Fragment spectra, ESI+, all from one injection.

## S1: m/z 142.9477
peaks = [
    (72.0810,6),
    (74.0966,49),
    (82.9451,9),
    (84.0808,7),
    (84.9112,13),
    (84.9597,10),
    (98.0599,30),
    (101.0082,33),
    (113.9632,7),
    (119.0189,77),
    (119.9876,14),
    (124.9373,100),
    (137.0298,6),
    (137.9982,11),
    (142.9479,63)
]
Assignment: Precursor loses H2O to 124.9373. RT = 0.2 min

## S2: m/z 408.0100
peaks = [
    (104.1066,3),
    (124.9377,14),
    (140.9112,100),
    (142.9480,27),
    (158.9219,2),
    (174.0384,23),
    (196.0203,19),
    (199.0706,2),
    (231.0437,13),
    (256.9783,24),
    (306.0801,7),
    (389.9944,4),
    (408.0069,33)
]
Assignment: Likely inorganic or metal-containing ion. RT = 0.3 min

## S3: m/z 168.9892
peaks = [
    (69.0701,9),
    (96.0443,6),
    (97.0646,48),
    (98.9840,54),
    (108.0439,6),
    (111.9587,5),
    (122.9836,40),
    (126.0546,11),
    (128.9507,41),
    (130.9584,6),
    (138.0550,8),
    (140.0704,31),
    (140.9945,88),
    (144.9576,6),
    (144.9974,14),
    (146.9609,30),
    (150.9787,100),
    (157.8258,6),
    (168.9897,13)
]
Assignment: Ion C3H6O6P+, likely [M+H]+ of C3H5O6P; structure open. RT = 0.4 min.
Fragment ions: 98.9840: H4O4P+ loss of C3H2O2; 122.9836: C2H4O4P+ loss of CH2O2; 140.9945: C2H6O5P+ loss of CO; 150.9787: C3H4O5P+ loss of H2O; 168.9897: C3H6O6P+ precursor
Structure candidates, most likely first: O=C(CO)C(=O)P(=O)(O)O as [M+H]+ (in silico) 4%; Phosphoenolpyruvate, C=C(OP(=O)(O)O)C(=O)O as [M+H]+ 4%; 2-phosphoglyceric acid, O=C(O)C(CO)OP(=O)(O)O as [M+H-H2O]+ 4%; O=CC(C=O)OP(=O)(O)O as [M+H]+ (in silico) 3%; something else 85%

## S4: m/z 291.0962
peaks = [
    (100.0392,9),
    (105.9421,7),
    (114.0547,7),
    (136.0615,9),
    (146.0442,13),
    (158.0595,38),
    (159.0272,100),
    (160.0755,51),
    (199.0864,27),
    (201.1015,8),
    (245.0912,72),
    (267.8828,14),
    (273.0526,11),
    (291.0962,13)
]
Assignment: Precursor loses CH2O2 to 245.0912. Fragments with one fitting formula: 136.0615 C5H6N5+, 114.0547 C5H8NO2+, 100.0392 C4H6NO2+. RT = 0.5 min

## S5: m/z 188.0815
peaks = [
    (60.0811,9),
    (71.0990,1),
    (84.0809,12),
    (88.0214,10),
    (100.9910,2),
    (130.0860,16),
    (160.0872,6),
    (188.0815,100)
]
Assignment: Precursor loses CO to 160.0872. Fragments with one fitting formula: 84.0809 C5H10N+. RT = 0.5 min

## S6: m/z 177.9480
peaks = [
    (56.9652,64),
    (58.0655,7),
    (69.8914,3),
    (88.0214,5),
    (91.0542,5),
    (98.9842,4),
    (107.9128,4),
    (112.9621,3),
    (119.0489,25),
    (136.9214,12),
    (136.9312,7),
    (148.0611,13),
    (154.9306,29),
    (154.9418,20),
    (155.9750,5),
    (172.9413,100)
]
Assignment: Likely inorganic or metal-containing ion. RT = 0.6 min

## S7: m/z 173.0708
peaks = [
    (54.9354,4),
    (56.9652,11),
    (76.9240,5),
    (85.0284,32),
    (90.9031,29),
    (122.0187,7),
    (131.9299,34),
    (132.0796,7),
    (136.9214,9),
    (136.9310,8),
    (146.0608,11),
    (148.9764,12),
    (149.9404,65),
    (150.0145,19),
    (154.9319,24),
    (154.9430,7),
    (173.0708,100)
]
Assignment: The ion is C10H9N2O+. May be an in-source fragment. Much of the strong signal is not assigned to this ion. RT = 0.6 min

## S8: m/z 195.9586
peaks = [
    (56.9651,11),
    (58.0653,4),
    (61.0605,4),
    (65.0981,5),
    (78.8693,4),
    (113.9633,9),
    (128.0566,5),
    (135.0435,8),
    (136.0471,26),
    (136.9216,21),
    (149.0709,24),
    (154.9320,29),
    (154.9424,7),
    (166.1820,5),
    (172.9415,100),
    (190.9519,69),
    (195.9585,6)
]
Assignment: Likely inorganic or metal-containing ion. RT = 0.6 min

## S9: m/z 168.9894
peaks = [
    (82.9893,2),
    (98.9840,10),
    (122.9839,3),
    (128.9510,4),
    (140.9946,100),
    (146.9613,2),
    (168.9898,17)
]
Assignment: Ion C3H6O6P+, likely [M+H]+ of C3H5O6P; structure open. RT = 0.9 min.
Fragment ions: 98.9840: H4O4P+ loss of C3H2O2; 140.9946: C2H6O5P+ loss of CO; 168.9898: C3H6O6P+ precursor
Structure candidates for C3H5O6P [M+H]+, most likely first: Phosphonopyruvate, O=C(O)C(=O)CP(=O)(O)O 7%; Phosphoenolpyruvate, C=C(OP(=O)(O)O)C(=O)O 5%; 2-[formyloxy(hydroxy)phosphoryl]acetic acid, O=COP(=O)(O)CC(=O)O 3%; something else 85%

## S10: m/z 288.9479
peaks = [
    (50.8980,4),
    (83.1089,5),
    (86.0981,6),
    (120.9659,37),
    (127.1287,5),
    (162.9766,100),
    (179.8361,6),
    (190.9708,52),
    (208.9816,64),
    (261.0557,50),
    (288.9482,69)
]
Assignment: Tentatively 2,3-Bisphosphoglyceric acid, O=C(O)C(COP(=O)(O)O)OP(=O)(O)O (C3H8O10P2, [M+Na]+). RT = 1.0 min.
Fragment ions: 162.9766: C2H5NaO5P+; 190.9708: C3H5NaO6P+ loss of H3PO4; 208.9816: C3H7NaO7P+ loss of HPO3; 288.9482: C3H8NaO10P2+ precursor
Structure candidates for C3H8O10P2 [M+Na]+, most likely first: 2,3-Bisphosphoglyceric acid, O=C(O)C(COP(=O)(O)O)OP(=O)(O)O 58%; 1,3-Bisphosphoglyceric acid, O=C(OP(=O)(O)O)C(O)COP(=O)(O)O 24%; O=C(O)C(O)COP(=O)(O)OP(=O)(O)O 4%; phosphono 3-hydroxy-2-phosphonooxypropanoate, O=C(OP(=O)(O)O)C(CO)OP(=O)(O)O 4%; something else 10%

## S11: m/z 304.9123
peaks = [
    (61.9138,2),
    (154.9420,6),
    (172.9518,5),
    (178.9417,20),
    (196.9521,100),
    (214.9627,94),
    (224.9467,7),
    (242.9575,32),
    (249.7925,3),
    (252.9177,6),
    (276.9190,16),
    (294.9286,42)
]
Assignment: Likely inorganic or metal-containing ion. RT = 1.0 min

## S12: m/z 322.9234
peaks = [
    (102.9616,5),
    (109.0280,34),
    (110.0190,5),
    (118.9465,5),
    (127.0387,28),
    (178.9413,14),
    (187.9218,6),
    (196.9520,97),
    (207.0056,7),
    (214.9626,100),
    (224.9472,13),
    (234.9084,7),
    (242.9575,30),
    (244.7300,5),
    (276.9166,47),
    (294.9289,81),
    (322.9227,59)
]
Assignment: Likely inorganic or metal-containing ion. RT = 1.0 min

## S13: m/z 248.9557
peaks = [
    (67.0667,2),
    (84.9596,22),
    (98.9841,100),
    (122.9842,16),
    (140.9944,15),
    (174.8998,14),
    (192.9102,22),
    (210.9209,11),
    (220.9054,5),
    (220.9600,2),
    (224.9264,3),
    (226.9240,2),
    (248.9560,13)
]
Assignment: Tentative composition C3H7O9P2+. RT = 1.0 min.
Fragment ions: 98.9841: H4O4P+; 122.9842: C2H4O4P+; 140.9944: C2H6O5P+; 248.9560: C3H7O9P2+ precursor
Structure candidates, most likely first: 1,3-Bisphosphoglyceric acid, O=C(OP(=O)(O)O)C(O)COP(=O)(O)O as [M+H-H2O]+ 8%; 2,3-Bisphosphoglyceric acid, O=C(O)C(COP(=O)(O)O)OP(=O)(O)O as [M+H-H2O]+ 7%; 2-[hydroxy(phosphonooxy)phosphoryl]oxyprop-2-enoic acid, C=C(OP(=O)(O)OP(=O)(O)O)C(=O)O as [M+H]+ 6%; C=C(OP(=O)(O)O)C(=O)OP(=O)(O)O as [M+H]+ (in silico) 3%; phosphono 3-hydroxy-2-phosphonooxypropanoate, O=C(OP(=O)(O)O)C(CO)OP(=O)(O)O as [M+H-H2O]+ 3%; something else 73%

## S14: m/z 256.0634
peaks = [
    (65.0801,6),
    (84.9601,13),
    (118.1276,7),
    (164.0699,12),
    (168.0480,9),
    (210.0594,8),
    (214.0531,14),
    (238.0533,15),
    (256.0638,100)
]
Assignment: Ion C11H14NO4S+, likely [M+H]+ of C11H13NO4S; structure open. RT = 1.2 min.
Fragment ions: 164.0699: C9H10NO2+ loss of C2H4O2S; 168.0480: C8H10NOS+ loss of C3H4O3; 214.0531: C9H12NO3S+ loss of C2H2O; 238.0533: C11H12NO3S+ loss of H2O; 256.0638: C11H14NO4S+ precursor

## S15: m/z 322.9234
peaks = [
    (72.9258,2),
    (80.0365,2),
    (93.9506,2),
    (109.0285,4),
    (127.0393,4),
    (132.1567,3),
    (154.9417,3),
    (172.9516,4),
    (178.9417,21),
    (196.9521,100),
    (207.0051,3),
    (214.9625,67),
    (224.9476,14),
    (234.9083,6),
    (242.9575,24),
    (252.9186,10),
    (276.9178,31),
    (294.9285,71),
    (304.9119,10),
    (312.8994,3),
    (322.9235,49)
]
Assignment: Likely inorganic or metal-containing ion. RT = 1.5 min

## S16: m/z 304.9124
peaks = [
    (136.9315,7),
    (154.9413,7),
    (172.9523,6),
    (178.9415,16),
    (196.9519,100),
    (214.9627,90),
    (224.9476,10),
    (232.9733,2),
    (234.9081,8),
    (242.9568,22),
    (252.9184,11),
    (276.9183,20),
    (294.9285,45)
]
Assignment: Likely inorganic or metal-containing ion. RT = 1.5 min

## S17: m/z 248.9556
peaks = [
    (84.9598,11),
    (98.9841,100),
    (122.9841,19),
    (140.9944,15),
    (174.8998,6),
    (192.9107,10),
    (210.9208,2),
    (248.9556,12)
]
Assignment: Tentative composition C3H7O9P2+. RT = 1.5 min.
Fragment ions: 98.9841: H4O4P+; 122.9841: C2H4O4P+; 140.9944: C2H6O5P+; 248.9556: C3H7O9P2+ precursor
Structure candidates, most likely first: 1,3-Bisphosphoglyceric acid, O=C(OP(=O)(O)O)C(O)COP(=O)(O)O as [M+H-H2O]+ 8%; 2,3-Bisphosphoglyceric acid, O=C(O)C(COP(=O)(O)O)OP(=O)(O)O as [M+H-H2O]+ 7%; 2-[hydroxy(phosphonooxy)phosphoryl]oxyprop-2-enoic acid, C=C(OP(=O)(O)OP(=O)(O)O)C(=O)O as [M+H]+ 6%; C=C(OP(=O)(O)O)C(=O)OP(=O)(O)O as [M+H]+ (in silico) 3%; phosphono 3-hydroxy-2-phosphonooxypropanoate, O=C(OP(=O)(O)O)C(CO)OP(=O)(O)O as [M+H-H2O]+ 3%; something else 73%

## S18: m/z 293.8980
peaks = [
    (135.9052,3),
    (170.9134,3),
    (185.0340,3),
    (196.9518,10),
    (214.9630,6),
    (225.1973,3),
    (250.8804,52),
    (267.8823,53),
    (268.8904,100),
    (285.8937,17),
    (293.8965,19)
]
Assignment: Likely inorganic or metal-containing ion. RT = 1.5 min

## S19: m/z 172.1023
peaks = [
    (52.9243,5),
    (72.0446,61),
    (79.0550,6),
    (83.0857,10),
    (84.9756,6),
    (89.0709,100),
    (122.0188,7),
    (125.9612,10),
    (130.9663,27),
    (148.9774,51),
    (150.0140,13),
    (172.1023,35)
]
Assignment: Unassigned. RT = 1.7 min

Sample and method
Sample origin: Mus musculus
Instrument: Q Exactive
Preparation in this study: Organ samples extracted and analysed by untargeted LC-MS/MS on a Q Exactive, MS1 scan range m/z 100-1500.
Sex: female
Data set: ABX 3D Mouse Plates 22-28
